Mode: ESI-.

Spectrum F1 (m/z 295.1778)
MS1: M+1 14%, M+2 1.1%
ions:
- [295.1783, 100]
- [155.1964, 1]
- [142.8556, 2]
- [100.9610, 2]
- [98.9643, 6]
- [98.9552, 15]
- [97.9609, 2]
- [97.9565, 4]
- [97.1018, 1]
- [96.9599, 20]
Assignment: Tentative composition C14H29O4S-. What was isolated is the M+2 isotope of that ion. Retention time: 11.1 min. CE 15.

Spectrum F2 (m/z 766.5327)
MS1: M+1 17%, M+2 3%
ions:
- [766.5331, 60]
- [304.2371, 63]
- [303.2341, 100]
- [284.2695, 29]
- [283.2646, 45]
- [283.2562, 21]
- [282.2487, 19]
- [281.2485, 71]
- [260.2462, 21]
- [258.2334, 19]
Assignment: Tentatively the lipid PE 38:5 (C43H76NO8P, [M-H]-). What was isolated is the M+2 isotope of that ion. Retention time: 11.7 min. CE 15.

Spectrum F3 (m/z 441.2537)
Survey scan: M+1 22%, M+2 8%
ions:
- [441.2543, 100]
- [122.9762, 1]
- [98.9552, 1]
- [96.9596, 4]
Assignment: Tentative composition C20H41O8S-. Retention time: 12.0 min. CE 15.
Annotated peaks: 441.2543 precursor | 122.9762 C2H3O4S- | 96.9596 HO4S-
Ranked candidates for C20H42O8S [M-H]-: CCCCCCCCCCCCOCCOCCOCCOCCOS(=O)(=O)O: 16% | 1,1-bis(2-ethoxyethoxy)dodecyl hydrogen sulfate, CCCCCCCCCCCC(OCCOCC)(OCCOCC)OS(=O)(=O)O: 6% | CCCCCCCCCCOCCOCCOCCOCC(CC)OS(=O)(=O)O: 4% | 1,1,2,2-tetraethoxydodecyl hydrogen sulfate, CCCCCCCCCCC(OCC)(OCC)C(OCC)(OCC)OS(=O)(=O)O: 3% | other: 71%

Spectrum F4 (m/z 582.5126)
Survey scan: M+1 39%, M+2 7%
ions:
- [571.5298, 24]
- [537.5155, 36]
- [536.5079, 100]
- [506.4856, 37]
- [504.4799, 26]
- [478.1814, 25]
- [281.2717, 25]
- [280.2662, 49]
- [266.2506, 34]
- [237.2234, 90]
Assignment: The ion is C35H68NO5-. Retention time: 12.1 min. CE 15.

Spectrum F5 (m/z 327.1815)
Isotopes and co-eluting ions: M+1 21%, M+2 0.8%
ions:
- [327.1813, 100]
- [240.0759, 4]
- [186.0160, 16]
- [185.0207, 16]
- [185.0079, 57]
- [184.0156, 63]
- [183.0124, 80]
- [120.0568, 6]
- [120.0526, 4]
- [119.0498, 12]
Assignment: Tentative composition C18H29O3S-. What was isolated is the M+2 isotope of that ion. Retention time: 12.4 min. CE 15.

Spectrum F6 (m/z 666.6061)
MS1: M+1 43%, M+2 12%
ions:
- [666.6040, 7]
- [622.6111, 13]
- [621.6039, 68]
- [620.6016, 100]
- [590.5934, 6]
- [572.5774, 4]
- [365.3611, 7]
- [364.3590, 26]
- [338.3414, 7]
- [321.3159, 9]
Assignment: The ion is C41H80NO5-. This scan alone may not settle the call. Retention time: 12.6 min. CE 15.
Annotated peaks: 666.6040 precursor | 620.6016 C40H78NO3- (CH2O2 lost) | 572.5774 C39H74NO- (C2H6O4 lost) | 364.3590 C24H46NO- | 321.3159 C22H41O-

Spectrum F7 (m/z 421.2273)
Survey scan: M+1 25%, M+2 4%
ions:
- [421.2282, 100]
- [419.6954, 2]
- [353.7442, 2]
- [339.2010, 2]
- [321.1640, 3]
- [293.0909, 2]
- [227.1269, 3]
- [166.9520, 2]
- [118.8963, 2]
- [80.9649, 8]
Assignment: Tentatively Docusate, CCCCC(CC)COC(=O)CC(C(=O)OCC(CC)CCCC)S(=O)(=O)O or a related isomer (C20H38O7S, [M-H]-). Retention time: 12.6 min. CE 15.

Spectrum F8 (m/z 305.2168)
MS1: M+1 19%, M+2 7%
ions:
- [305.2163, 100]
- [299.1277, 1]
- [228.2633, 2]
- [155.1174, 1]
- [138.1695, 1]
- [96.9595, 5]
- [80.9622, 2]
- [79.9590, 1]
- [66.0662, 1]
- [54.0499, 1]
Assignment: The ion is C16H33O3S-. This scan alone may not settle the call. Retention time: 12.8 min. CE 15.

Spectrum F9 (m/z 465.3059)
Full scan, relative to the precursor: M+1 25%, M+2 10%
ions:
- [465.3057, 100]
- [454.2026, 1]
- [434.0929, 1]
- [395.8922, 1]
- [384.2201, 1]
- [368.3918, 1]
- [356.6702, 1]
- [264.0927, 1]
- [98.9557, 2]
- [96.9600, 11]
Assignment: Tentatively cholesterol sulfate, CC(C)CCCC(C)C1CCC2C3CC=C4CC(OS(=O)(=O)O)CCC4(C)C3CCC12C or a related isomer (C27H46O4S, [M-H]-). Likely class: Steroids and steroid derivatives. Retention time: 13.2 min. CE 15.
Annotated peaks: 465.3057 precursor | 96.9600 HO4S-
Ranked candidates for C27H46O4S [M-H]-: cholesterol sulfate, CC(C)CCCC(C)C1CCC2C3CC=C4CC(OS(=O)(=O)O)CCC4(C)C3CCC12C: 49% | CC(CCC(C)(C)C)C1CCC2C3CC=C4CC(OS(=O)(=O)O)CCC4(C)C3CCC12C: 8% | CC(C)CCCC(C)C1CC2C3CC=C4CC(OS(=O)(=O)O)CCC4(C)C3CCC2(C)C1: 6% | other: 37%

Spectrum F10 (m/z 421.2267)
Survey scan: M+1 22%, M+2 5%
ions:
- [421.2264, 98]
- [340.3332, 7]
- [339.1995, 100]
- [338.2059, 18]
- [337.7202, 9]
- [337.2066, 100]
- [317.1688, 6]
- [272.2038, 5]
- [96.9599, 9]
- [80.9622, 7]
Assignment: Tentative composition C20H37O7S-. This spectrum alone may not be enough to confirm it. Retention time: 13.3 min. CE 15.
Annotated peaks: 421.2264 precursor | 339.1995 C19H31O3S- (CH6O4 lost) | 337.2066 C16H33O5S- (C4H4O2 lost) | 96.9599 HO4S-
Ranked candidates for C20H38O7S [M-H]-: Docusate, CCCCC(CC)COC(=O)CC(C(=O)OCC(CC)CCCC)S(=O)(=O)O: 23% | 1,4-dioctoxy-1,4-dioxobutane-2-sulfonic acid, CCCCCCCCOC(=O)CC(C(=O)OCCCCCCCC)S(=O)(=O)O: 5% | CC(COC(=O)CC(C(=O)OCC(C)CC(C)(C)C)S(=O)(=O)O)CC(C)(C)C: 5% | 1,4-di(octan-4-yloxy)-1,4-dioxobutane-2-sulfonic acid, CCCCC(CCC)OC(=O)CC(C(=O)OC(CCC)CCCC)S(=O)(=O)O: 3% | other: 64%

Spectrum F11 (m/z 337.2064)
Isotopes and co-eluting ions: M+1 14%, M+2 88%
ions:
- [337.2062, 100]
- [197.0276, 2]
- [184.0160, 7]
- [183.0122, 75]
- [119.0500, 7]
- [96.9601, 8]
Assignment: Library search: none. Tentative formulas, best first: C16H33O5S- (score 0.11, explains 67%). Retention time: 13.3 min. CE 15.

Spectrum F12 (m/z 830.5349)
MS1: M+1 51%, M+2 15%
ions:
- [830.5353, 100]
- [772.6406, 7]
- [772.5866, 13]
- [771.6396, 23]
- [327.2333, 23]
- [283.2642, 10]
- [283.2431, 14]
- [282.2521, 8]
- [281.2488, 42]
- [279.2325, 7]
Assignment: Tentative composition C47H77NO9P-. This spectrum alone may not be enough to confirm it. Retention time: 13.4 min. CE 15.
Annotated peaks: 830.5353 precursor | 327.2333 C22H31O2- | 283.2642 C18H35O2- | 283.2431 C21H31- | 281.2488 C18H33O2- | 279.2325 C18H31O2-
Ranked candidates for C47H78NO9P [M-H]-: CCC=CCC=CCC=CCC=CCC=CCC=CCCC(=O)OC(COC(=O)CCC=CCCCCCCCCCCCCC)COP(=O)(O)OCC(N)C(C)=O: 5% | CCC=CCC=CCC=CCC=CCC=CCC=CCCC(=O)OCC(COP(=O)(O)OCCNC(=O)CCCCCCCC=CCCCCCCCC)OC(C)=O: 5% | CCC=CCC=CCC=CCC=CCC=CCC=CCCC(=O)OC(COC(C)=O)COP(=O)(O)OCCNC(=O)CCCCCCCC=CCCCCCCCC: 4% | other: 86%

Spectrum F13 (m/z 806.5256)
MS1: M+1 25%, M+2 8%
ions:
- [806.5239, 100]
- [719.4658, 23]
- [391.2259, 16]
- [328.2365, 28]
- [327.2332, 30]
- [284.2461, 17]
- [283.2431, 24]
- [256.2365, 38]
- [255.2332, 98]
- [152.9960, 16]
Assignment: Tentative composition C45H75NO9P-. What was isolated is the M+2 isotope of that ion. Retention time: 13.4 min. CE 15.

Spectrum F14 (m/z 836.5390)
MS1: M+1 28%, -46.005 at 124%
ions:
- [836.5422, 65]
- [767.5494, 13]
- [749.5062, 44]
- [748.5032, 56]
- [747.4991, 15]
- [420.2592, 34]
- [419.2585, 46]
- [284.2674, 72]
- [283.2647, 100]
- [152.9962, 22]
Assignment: Tentative composition C46H77NO10P-. Likely class: Glycerophospholipids. What was isolated is the M+2 isotope of that ion. Retention time: 13.6 min. CE 15.

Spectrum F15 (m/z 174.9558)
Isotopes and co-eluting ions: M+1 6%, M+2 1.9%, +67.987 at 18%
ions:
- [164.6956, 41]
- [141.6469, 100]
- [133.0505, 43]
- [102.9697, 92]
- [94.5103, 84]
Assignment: Reads as inorganic or metal-containing ion. This scan alone may not settle the call. Retention time: 13.7 min. CE 15.

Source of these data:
Mass spectrometer: Waters SYNAPT G2-S
